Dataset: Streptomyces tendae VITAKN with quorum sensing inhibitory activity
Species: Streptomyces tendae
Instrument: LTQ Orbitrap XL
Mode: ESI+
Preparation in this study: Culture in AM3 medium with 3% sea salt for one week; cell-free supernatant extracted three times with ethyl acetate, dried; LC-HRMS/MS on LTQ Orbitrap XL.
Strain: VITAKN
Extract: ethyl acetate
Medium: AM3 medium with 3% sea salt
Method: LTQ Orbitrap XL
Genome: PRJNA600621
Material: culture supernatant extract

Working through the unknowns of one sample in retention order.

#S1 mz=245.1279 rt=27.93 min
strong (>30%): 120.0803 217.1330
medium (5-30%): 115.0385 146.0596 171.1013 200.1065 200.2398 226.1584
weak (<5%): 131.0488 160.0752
Tentatively cyclo(L-Phe-D-Pro), O=C1NC(Cc2ccccc2)C(=O)N2CCCC12 or a related isomer (C14H16N2O2, [M+H]+). Class: Carboxylic acids and derivatives.
Peaks: 120.0803: C8H10N+ | 146.0596: C9H8NO+ (C5H9NO lost) | 160.0752: C10H10NO+ (C4H7NO lost) | 200.1065: C13H14NO+ (CH3NO lost) | 217.1330: C13H17N2O+ (CO lost)
Structure candidates for C14H16N2O2 [M+H]+, most likely first: cyclo(L-Phe-D-Pro), O=C1NC(Cc2ccccc2)C(=O)N2CCCC12: 0.46 | other: 0.54

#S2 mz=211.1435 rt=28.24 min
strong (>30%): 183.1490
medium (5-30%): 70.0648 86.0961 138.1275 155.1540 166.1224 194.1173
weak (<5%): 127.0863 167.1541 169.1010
Likely formula C11H18N2O2 ([M+H]+, ion C11H19N2O2+). Class: Carboxylic acids and derivatives.
Peaks: 70.0648: C4H8N+ | 86.0961: C5H12N+ | 138.1275: C9H16N+ (C2H3NO2 lost) | 155.1540: C9H19N2+ (C2O2 lost) | 166.1224: C10H16NO+ (CH3NO lost) | 183.1490: C10H19N2O+ (CO lost) | 194.1173: C11H16NO2+ (NH3 lost)

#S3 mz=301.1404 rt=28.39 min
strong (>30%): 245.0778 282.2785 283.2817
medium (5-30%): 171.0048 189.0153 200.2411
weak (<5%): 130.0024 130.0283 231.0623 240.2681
Ion formula probably C16H22NaO4+. Much of the strong signal is not assigned to this ion.

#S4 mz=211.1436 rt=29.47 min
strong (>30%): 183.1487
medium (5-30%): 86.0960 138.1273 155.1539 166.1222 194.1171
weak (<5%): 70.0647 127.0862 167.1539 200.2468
Likely formula C11H18N2O2 ([M+H]+, ion C11H19N2O2+). Class: Carboxylic acids and derivatives.
Peaks: 70.0647: C4H8N+ | 86.0960: C5H12N+ | 138.1273: C9H16N+ (C2H3NO2 lost) | 155.1539: C9H19N2+ (C2O2 lost) | 166.1222: C10H16NO+ (CH3NO lost) | 183.1487: C10H19N2O+ (CO lost) | 194.1171: C11H16NO2+ (NH3 lost)

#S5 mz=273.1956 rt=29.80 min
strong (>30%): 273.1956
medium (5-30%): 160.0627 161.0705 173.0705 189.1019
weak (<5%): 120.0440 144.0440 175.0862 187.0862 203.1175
Tentatively 2-nonyl-3H-quinazolin-4-one, CCCCCCCCCc1nc2ccccc2c(=O)[nH]1 (C17H24N2O, [M+H]+). Class: Diazanaphthalenes.
Peaks: 120.0440: C7H6NO+ | 144.0440: C9H6NO+ | 160.0627: C9H8N2O+• | 161.0705: C9H9N2O+ | 173.0705: C10H9N2O+ | 175.0862: C10H11N2O+ (C7H14 lost) | 187.0862: C11H11N2O+ (C6H14 lost) | 189.1019: C11H13N2O+ (C6H12 lost) | 203.1175: C12H15N2O+ (C5H10 lost) | 273.1956: C17H25N2O+ (precursor)
Structure candidates for C17H24N2O [M+H]+, most likely first: 2-nonyl-3H-quinazolin-4-one, CCCCCCCCCc1nc2ccccc2c(=O)[nH]1: 0.68 | other: 0.32

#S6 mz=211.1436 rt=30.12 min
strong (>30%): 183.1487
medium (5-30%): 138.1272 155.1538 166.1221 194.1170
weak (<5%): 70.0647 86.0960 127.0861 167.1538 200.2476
Likely formula C11H18N2O2 ([M+H]+, ion C11H19N2O2+). Class: Carboxylic acids and derivatives.
Peaks: 70.0647: C4H8N+ | 138.1272: C9H16N+ (C2H3NO2 lost) | 155.1538: C9H19N2+ (C2O2 lost) | 166.1221: C10H16NO+ (CH3NO lost) | 183.1487: C10H19N2O+ (CO lost) | 194.1170: C11H16NO2+ (NH3 lost)

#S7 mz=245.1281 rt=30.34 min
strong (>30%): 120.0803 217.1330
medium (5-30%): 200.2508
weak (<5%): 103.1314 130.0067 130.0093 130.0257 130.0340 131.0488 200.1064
Tentatively cyclo(L-Phe-D-Pro), O=C1NC(Cc2ccccc2)C(=O)N2CCCC12 or a related isomer (C14H16N2O2, [M+H]+). Class: Carboxylic acids and derivatives.
Peaks: 120.0803: C8H10N+ | 200.1064: C13H14NO+ (CH3NO lost) | 217.1330: C13H17N2O+ (CO lost)
Structure candidates for C14H16N2O2 [M+H]+, most likely first: cyclo(L-Phe-D-Pro), O=C1NC(Cc2ccccc2)C(=O)N2CCCC12: 0.47 | other: 0.53

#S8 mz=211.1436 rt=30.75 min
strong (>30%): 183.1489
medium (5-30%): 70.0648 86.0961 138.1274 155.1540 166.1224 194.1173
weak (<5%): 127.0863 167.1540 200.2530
Likely formula C11H18N2O2 ([M+H]+, ion C11H19N2O2+). Class: Carboxylic acids and derivatives.
Peaks: 70.0648: C4H8N+ | 86.0961: C5H12N+ | 138.1274: C9H16N+ (C2H3NO2 lost) | 155.1540: C9H19N2+ (C2O2 lost) | 166.1224: C10H16NO+ (CH3NO lost) | 183.1489: C10H19N2O+ (CO lost) | 194.1173: C11H16NO2+ (NH3 lost)

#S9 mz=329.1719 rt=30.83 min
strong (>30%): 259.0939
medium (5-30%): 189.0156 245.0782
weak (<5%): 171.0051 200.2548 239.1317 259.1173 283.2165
Tentatively Dipentyl phthalate, CCCCCOC(=O)c1ccccc1C(=O)OCCCCC or a related isomer (C18H26O4, [M+Na]+). Class: Benzene and substituted derivatives.
Peaks: 189.0156: C8H6NaO4+ | 245.0782: C12H14NaO4+ (C6H12 lost) | 259.0939: C13H16NaO4+ (C5H10 lost)
Structure candidates for C18H26O4 [M+Na]+, most likely first: Dipentyl phthalate, CCCCCOC(=O)c1ccccc1C(=O)OCCCCC: 0.61 | Diisopentyl phthalate, CC(C)CCOC(=O)c1ccccc1C(=O)OCCC(C)C: 0.08 | 2-O-(3-methylbutyl) 1-O-pentyl benzene-1,2-dicarboxylate, CCCCCOC(=O)c1ccccc1C(=O)OCCC(C)C: 0.05 | CCC(C)COC(=O)c1ccccc1C(=O)OCC(C)CC: 0.04 | other: 0.22

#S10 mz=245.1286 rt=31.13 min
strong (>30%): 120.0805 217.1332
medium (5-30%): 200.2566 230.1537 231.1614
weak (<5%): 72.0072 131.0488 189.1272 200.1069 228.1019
Tentatively cyclo(L-Phe-D-Pro), O=C1NC(Cc2ccccc2)C(=O)N2CCCC12 or a related isomer (C14H16N2O2, [M+H]+). Class: Carboxylic acids and derivatives.
Peaks: 120.0805: C8H10N+ | 200.1069: C13H14NO+ (CH3NO lost) | 217.1332: C13H17N2O+ (CO lost)
Structure candidates for C14H16N2O2 [M+H]+, most likely first: cyclo(L-Phe-D-Pro), O=C1NC(Cc2ccccc2)C(=O)N2CCCC12: 0.46 | other: 0.54

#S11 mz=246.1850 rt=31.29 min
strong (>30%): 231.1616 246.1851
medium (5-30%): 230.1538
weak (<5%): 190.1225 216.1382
Likely formula C16H23NO ([M+H]+, ion C16H24NO+).
Peaks: 190.1225: C12H16NO+ (C4H8 lost) | 230.1538: C15H20NO+ (CH4 lost) | 231.1616: C15H21NO+• | 246.1851: C16H24NO+ (precursor)
Structure candidates for C16H23NO [M+H]+, most likely first: CC1(C)CCN2CCC(C)(C)c3c(O)ccc1c32: 0.23 | 5,7-ditert-butyl-2-methyl-1,3-benzoxazole, Cc1nc2cc(C(C)(C)C)cc(C(C)(C)C)c2o1: 0.15 | 6,8-ditert-butyl-2H-pyrano[2,3-c]pyridine, CC(C)(C)c1cc2c(c(C(C)(C)C)n1)OCC=C2: 0.04 | other: 0.58

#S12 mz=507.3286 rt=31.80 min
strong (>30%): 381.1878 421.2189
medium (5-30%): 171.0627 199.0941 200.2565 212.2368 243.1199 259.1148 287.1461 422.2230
Likely formula C27H48O7 ([M+Na]+, ion C27H48NaO7+).
Peaks: 171.0627: C6H12NaO4+ | 199.0941: C8H16NaO4+ | 243.1199: C10H20NaO5+ | 259.1148: C10H20NaO6+ | 287.1461: C12H24NaO6+ | 381.1878: C18H30NaO7+ | 421.2189: C21H34NaO7+ (C6H14 lost)
Structure candidates for C27H48O7 [M+Na]+, most likely first: CCCCCCC(C)(C)c1ccc(OCCOCCOCCOCCOCCOCCO)cc1: 0.19 | CCC(C)(CC(C)(C)C)c1ccc(OCCOCCOCCOCCOCCOCCO)cc1 (in silico): 0.04 | CCCCCC(C)(CC)c1ccc(OCCOCCOCCOCCOCCOCCO)cc1: 0.03 | CCC(C)(C)CC(C)(C)c1ccc(OCCOCCOCCOCCOCCOCCO)cc1 (in silico): 0.03 | other: 0.71

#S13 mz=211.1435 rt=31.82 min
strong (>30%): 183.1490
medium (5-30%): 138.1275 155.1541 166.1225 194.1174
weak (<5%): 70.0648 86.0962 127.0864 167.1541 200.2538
Likely formula C11H18N2O2 ([M+H]+, ion C11H19N2O2+). Class: Carboxylic acids and derivatives.
Peaks: 138.1275: C9H16N+ (C2H3NO2 lost) | 155.1541: C9H19N2+ (C2O2 lost) | 166.1225: C10H16NO+ (CH3NO lost) | 183.1490: C10H19N2O+ (CO lost) | 194.1174: C11H16NO2+ (NH3 lost)

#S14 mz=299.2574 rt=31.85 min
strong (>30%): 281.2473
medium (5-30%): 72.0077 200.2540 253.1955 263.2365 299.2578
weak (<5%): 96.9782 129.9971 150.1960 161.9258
Likely formula C18H34O3 ([M+H]+, ion C18H35O3+).
Peaks: 263.2365: C18H31O+ (2 H2O lost) | 281.2473: C18H33O2+ (H2O lost) | 299.2578: C18H35O3+ (precursor)
Structure candidates for C18H34O3 [M+H]+, most likely first: 12-Oxooctadecanoic acid, CCCCCCC(=O)CCCCCCCCCCC(=O)O: 0.20 | 4-Oxooctadecanoic acid, CCCCCCCCCCCCCCC(=O)CCC(=O)O: 0.07 | 10-Oxooctadecanoic acid, CCCCCCCCC(=O)CCCCCCCCC(=O)O: 0.06 | other: 0.67

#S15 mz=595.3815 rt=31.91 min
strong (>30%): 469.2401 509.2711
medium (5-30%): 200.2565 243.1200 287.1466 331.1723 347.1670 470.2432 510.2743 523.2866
Ion formula probably C31H56NaO9+.
Peaks: 243.1200: C10H20NaO5+ | 287.1466: C12H24NaO6+ | 331.1723: C14H28NaO7+ | 347.1670: C14H28NaO8+ | 469.2401: C22H38NaO9+ | 509.2711: C25H42NaO9+ (C6H14 lost) | 523.2866: C26H44NaO9+ (C5H12 lost)
Structure candidates for C31H56O9 [M+Na]+, most likely first: CCCCCCC(C)(C)c1ccc(OCCOCCOCCOCCOCCOCCOCCOCCO)cc1: 0.05 | CCC(C)(C)CC(C)(C)c1ccc(OCCOCCOCCOCCOCCOCCOCCOCCO)cc1 (in silico): 0.05 | other: 0.90

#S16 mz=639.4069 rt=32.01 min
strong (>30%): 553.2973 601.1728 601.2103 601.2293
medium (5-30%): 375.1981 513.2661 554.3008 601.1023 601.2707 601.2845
Tentatively Nonoxynol-9, CCCCCCCCCc1ccc(OCCOCCOCCOCCOCCOCCOCCOCCOCCO)cc1 (C33H60O10, [M+Na]+). Much of the strong signal is not assigned to this ion.

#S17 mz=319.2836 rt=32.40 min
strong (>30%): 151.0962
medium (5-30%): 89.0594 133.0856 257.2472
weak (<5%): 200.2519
Likely formula C18H38O4 ([M+H]+, ion C18H39O4+). Class: Organooxygen compounds.
Peaks: 151.0962: C6H15O4+ | 257.2472: C16H33O2+ (C2H6O2 lost)
Structure candidates for C18H38O4 [M+H]+, most likely first: Triethylene Glycol Monododecyl Ether, CCCCCCCCCCCCOCCOCCOCCO: 0.30 | 2-[2-(2-dodecan-2-yloxyethoxy)ethoxy]ethanol, CCCCCCCCCCC(C)OCCOCCOCCO: 0.03 | other: 0.67

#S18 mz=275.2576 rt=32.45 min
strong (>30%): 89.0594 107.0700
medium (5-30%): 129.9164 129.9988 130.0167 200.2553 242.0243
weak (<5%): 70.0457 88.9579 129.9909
Tentatively 2-(2-dodecoxyethoxy)ethanol, CCCCCCCCCCCCOCCOCCO or a related isomer (C16H34O3, [M+H]+).
Peaks: 107.0700: C4H11O3+
Structure candidates for C16H34O3 [M+H]+, most likely first: 2-(2-dodecoxyethoxy)ethanol, CCCCCCCCCCCCOCCOCCO: 0.60 | other: 0.40

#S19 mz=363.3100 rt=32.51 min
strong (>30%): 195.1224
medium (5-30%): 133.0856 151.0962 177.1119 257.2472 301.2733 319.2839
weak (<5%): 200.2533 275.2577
Likely formula C20H42O5 ([M+H]+, ion C20H43O5+). Class: Organooxygen compounds.
Peaks: 151.0962: C6H15O4+ | 195.1224: C8H19O5+ | 257.2472: C16H33O2+ | 301.2733: C18H37O3+ (C2H6O2 lost) | 319.2839: C18H39O4+ (C2H4O lost)
Structure candidates for C20H42O5 [M+H]+, most likely first: 3,6,9,12-Tetraoxatetracosan-1-ol, CCCCCCCCCCCCOCCOCCOCCOCCO: 0.30 | 2-[2-[2-[2-(10-methylundecoxy)ethoxy]ethoxy]ethoxy]ethanol, CC(C)CCCCCCCCCOCCOCCOCCOCCO: 0.04 | other: 0.66

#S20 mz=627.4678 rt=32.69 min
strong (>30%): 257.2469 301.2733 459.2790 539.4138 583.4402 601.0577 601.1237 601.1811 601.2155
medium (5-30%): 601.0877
Ion formula probably C32H67O11+.
Peaks: 257.2469: C16H33O2+ | 301.2733: C18H37O3+ | 459.2790: C20H43O11+ | 539.4138: C28H59O9+ (C4H8O2 lost) | 583.4402: C30H63O10+ (C2H4O lost)
Structure candidates for C32H66O11 [M+H]+, most likely first: CCCCCCCCCCCCOCCOCCOCCOCCOCCOCCOCCOCCOCCOCCO: 0.38 | CC(C)CC(C)CC(CC(C)C)OCCOCCOCCOCCOCCOCCOCCOCCOCCOCCO: 0.04 | other: 0.58

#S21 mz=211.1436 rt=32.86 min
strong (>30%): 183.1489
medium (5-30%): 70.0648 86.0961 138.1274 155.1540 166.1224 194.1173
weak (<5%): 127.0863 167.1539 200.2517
Likely formula C11H18N2O2 ([M+H]+, ion C11H19N2O2+). Class: Carboxylic acids and derivatives.
Peaks: 70.0648: C4H8N+ | 86.0961: C5H12N+ | 138.1274: C9H16N+ (C2H3NO2 lost) | 155.1540: C9H19N2+ (C2O2 lost) | 166.1224: C10H16NO+ (CH3NO lost) | 183.1489: C10H19N2O+ (CO lost) | 194.1173: C11H16NO2+ (NH3 lost)

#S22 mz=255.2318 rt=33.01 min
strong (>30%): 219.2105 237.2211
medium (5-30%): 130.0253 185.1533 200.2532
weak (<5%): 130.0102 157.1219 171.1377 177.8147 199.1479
Likely formula C16H30O2 ([M+H]+, ion C16H31O2+).
Peaks: 171.1377: C10H19O2+ (C6H12 lost) | 185.1533: C11H21O2+ (C5H10 lost) | 219.2105: C16H27+ (2 H2O lost) | 237.2211: C16H29O+ (H2O lost)

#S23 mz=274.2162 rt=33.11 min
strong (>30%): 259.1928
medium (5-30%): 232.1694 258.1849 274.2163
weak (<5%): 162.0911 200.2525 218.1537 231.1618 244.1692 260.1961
Likely formula C18H27NO ([M+H]+, ion C18H28NO+).
Peaks: 232.1694: C15H22NO+ (C3H6 lost) | 258.1849: C17H24NO+ (CH4 lost) | 259.1928: C17H25NO+• | 274.2163: C18H28NO+ (precursor)

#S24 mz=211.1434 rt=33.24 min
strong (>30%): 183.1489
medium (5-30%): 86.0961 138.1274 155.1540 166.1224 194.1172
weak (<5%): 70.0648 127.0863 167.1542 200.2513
Likely formula C11H18N2O2 ([M+H]+, ion C11H19N2O2+). Class: Carboxylic acids and derivatives.
Peaks: 70.0648: C4H8N+ | 86.0961: C5H12N+ | 138.1274: C9H16N+ (C2H3NO2 lost) | 155.1540: C9H19N2+ (C2O2 lost) | 166.1224: C10H16NO+ (CH3NO lost) | 183.1489: C10H19N2O+ (CO lost) | 194.1172: C11H16NO2+ (NH3 lost)

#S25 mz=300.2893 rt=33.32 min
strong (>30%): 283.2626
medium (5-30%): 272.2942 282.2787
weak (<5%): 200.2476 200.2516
Tentatively Palmitoylethanolamide, CCCCCCCCCCCCCCCC(=O)NCCO or a related isomer (C18H37NO2, [M+H]+).
Peaks: 272.2942: C17H38NO+ (CO lost) | 282.2787: C18H36NO+ (H2O lost) | 283.2626: C18H35O2+ (NH3 lost)
Structure candidates for C18H37NO2 [M+H]+, most likely first: Palmitoylethanolamide, CCCCCCCCCCCCCCCC(=O)NCCO: 0.37 | 2-aminoethyl hexadecanoate, CCCCCCCCCCCCCCCC(=O)OCCN: 0.04 | other: 0.59

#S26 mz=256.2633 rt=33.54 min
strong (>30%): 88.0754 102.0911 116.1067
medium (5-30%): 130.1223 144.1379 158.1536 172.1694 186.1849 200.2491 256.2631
[M+H]+ of C16H33NO; probably amylamine-C11:0, CCCCCCCCCCC(=O)NCCCCC or a near isomer. Class: Fatty Acyls.
Peaks: 88.0754: C4H10NO+ | 102.0911: C5H12NO+ | 116.1067: C6H14NO+ | 130.1223: C7H16NO+ | 144.1379: C8H18NO+ | 158.1536: C9H20NO+ (C7H14 lost) | 172.1694: C10H22NO+ (C6H12 lost) | 186.1849: C11H24NO+ (C5H10 lost) | 256.2631: C16H34NO+ (precursor)

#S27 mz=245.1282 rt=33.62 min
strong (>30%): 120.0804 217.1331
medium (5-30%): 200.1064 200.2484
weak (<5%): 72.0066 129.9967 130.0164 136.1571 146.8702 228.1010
Tentatively cyclo(L-Phe-D-Pro), O=C1NC(Cc2ccccc2)C(=O)N2CCCC12 or a related isomer (C14H16N2O2, [M+H]+). Class: Carboxylic acids and derivatives.
Peaks: 120.0804: C8H10N+ | 200.1064: C13H14NO+ (CH3NO lost) | 217.1331: C13H17N2O+ (CO lost)
Structure candidates for C14H16N2O2 [M+H]+, most likely first: cyclo(L-Phe-D-Pro), O=C1NC(Cc2ccccc2)C(=O)N2CCCC12: 0.46 | other: 0.54

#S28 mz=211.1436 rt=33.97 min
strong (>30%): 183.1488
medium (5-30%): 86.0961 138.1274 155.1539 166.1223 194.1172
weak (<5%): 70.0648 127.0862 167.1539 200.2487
Likely formula C11H18N2O2 ([M+H]+, ion C11H19N2O2+). Class: Carboxylic acids and derivatives.
Peaks: 70.0648: C4H8N+ | 86.0961: C5H12N+ | 138.1274: C9H16N+ (C2H3NO2 lost) | 155.1539: C9H19N2+ (C2O2 lost) | 166.1223: C10H16NO+ (CH3NO lost) | 183.1488: C10H19N2O+ (CO lost) | 194.1172: C11H16NO2+ (NH3 lost)

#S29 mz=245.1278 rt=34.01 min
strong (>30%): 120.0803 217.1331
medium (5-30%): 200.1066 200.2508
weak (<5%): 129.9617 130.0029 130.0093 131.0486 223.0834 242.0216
Tentatively cyclo(L-Phe-D-Pro), O=C1NC(Cc2ccccc2)C(=O)N2CCCC12 or a related isomer (C14H16N2O2, [M+H]+). Class: Carboxylic acids and derivatives.
Peaks: 120.0803: C8H10N+ | 200.1066: C13H14NO+ (CH3NO lost) | 217.1331: C13H17N2O+ (CO lost)
Structure candidates for C14H16N2O2 [M+H]+, most likely first: cyclo(L-Phe-D-Pro), O=C1NC(Cc2ccccc2)C(=O)N2CCCC12: 0.47 | other: 0.53

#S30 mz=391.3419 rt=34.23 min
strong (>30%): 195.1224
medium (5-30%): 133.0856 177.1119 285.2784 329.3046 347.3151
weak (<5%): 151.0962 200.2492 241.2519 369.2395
Tentatively 2-[2-[2-(2-tetradecoxyethoxy)ethoxy]ethoxy]ethanol, CCCCCCCCCCCCCCOCCOCCOCCOCCO or a related isomer (C22H46O5, [M+H]+). Class: Organooxygen compounds.
Peaks: 195.1224: C8H19O5+ | 285.2784: C18H37O2+ | 329.3046: C20H41O3+ (C2H6O2 lost) | 347.3151: C20H43O4+ (C2H4O lost)
Structure candidates for C22H46O5 [M+H]+, most likely first: 2-[2-[2-(2-tetradecoxyethoxy)ethoxy]ethoxy]ethanol, CCCCCCCCCCCCCCOCCOCCOCCOCCO: 0.57 | other: 0.43

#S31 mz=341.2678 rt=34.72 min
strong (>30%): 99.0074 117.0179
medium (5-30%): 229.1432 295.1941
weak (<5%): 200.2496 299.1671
[M+H]+ of C20H36O4, probably Bis(2-ethylhexyl), CCCCC(CC)COC(=O)C=CC(=O)OCC(CC)CCCC. Class: Fatty Acyls.
Peaks: 99.0074: C4H3O3+ | 117.0179: C4H5O4+ | 229.1432: C12H21O4+
Structure candidates for C20H36O4 [M+H]+, most likely first: Bis(2-ethylhexyl), CCCCC(CC)COC(=O)C=CC(=O)OCC(CC)CCCC: 0.78 | other: 0.22

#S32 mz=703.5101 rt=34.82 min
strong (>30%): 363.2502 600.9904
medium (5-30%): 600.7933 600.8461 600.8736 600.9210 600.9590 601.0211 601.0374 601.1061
The ion is C40H72NaO8+. Another ion of the same compound would help confirm this. Much of the strong signal is not assigned to this ion.

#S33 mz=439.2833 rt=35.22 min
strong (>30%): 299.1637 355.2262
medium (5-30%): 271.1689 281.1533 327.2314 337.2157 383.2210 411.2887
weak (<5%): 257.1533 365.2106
Ion formula probably C28H39O4+.
Peaks: 257.1533: C17H21O2+ | 271.1689: C18H23O2+ | 281.1533: C19H21O2+ | 299.1637: C19H23O3+ | 327.2314: C22H31O2+ | 337.2157: C23H29O2+ | 355.2262: C23H31O3+ (C5H8O lost) | 383.2210: C24H31O4+ (C4H8 lost) | 411.2887: C27H39O3+ (CO lost)

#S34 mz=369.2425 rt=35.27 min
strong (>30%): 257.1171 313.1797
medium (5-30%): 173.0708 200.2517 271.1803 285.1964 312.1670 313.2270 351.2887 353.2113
Ion formula probably C24H33O3+.
Peaks: 257.1171: C16H17O3+ | 313.1797: C20H25O3+ (C4H8 lost) | 353.2113: C23H29O3+ (CH4 lost)
